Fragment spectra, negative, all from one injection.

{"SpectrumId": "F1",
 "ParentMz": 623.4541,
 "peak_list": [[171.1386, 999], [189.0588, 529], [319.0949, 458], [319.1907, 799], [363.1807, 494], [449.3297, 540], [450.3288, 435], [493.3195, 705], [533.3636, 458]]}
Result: Best ion formula, uncertain: C36H63O8-. This scan alone may not settle the call. Retention time: 649 s.

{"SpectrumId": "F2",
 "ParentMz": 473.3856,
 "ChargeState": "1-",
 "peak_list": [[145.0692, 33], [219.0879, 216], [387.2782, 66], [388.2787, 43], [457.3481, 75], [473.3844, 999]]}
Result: Best ion formula, uncertain: C27H53O6-. Another ion of the same compound would help confirm this. Retention time: 649 s.

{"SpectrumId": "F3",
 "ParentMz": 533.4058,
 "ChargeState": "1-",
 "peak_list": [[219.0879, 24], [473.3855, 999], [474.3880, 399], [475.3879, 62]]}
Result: Best ion formula, uncertain: C29H57O8-. Another ion of the same compound would help confirm this. Estimated probability 0.82. Retention time: 647 s.
Assigned peaks: 473.3855 C27H53O6-

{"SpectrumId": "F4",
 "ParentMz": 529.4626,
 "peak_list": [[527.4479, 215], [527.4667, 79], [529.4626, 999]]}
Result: The ion is C35H61O3-. This scan alone may not settle the call. Retention time: 649 s.

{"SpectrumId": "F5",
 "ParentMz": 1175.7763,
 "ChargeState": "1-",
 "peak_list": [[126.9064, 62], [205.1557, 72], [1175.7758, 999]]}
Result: Best ion formula, uncertain: C66H112O15P-. This scan alone may not settle the call. Retention time: 647 s.

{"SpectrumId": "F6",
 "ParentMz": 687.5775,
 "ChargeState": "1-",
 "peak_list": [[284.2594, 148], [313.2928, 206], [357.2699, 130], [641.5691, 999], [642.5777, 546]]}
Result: Best ion formula, uncertain: C40H79O8-. This scan alone may not settle the call. Retention time: 647 s.

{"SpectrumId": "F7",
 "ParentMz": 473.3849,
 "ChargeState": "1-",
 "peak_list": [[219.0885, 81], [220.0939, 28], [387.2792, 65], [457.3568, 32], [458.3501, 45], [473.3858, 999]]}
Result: The ion is C27H53O6-. This scan alone may not settle the call. Retention time: 647 s.

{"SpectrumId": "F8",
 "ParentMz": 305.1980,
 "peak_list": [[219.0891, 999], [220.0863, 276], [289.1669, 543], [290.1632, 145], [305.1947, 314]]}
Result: Best ion formula, uncertain: C15H29O6-. This scan alone may not settle the call. Retention time: 649 s.

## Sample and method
Source: Asparagopsis taxiformis
Mass spectrometer: Bruker timsTOF
Study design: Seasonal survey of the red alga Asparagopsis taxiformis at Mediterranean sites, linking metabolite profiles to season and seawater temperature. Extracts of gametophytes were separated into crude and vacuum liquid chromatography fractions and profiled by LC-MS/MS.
Material: gametophyte thalli
Time: Fall
Sampling year: 2022
Extract: crude extract
Sample metadata: temp: 26
Title: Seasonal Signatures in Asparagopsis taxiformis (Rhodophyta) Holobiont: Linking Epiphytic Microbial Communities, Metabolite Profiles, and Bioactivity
